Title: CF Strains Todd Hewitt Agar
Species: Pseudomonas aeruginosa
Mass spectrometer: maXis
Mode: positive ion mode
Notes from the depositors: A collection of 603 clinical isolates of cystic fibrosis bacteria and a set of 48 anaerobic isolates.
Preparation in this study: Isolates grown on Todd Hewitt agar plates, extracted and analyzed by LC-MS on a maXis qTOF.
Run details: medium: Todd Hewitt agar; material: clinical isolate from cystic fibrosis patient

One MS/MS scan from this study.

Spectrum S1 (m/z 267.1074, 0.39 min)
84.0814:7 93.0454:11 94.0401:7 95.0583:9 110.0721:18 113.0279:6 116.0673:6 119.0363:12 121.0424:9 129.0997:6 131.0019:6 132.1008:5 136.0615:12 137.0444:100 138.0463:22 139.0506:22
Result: Likely formula C11H14N4O4 ([M+H]+, ion C11H15N4O4+).
Candidates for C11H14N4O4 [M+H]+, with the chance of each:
0.05 Coaristeromycin, O=c1nc[nH]c2c1ncn2C1CC(CO)C(O)C1O
0.05 CC1C(CO)OC(n2cnc3c(=O)[nH]cnc32)C1O
0.03 CC1C(O)C(CO)OC1n1cnc2c(=O)[nH]cnc21
0.87 other
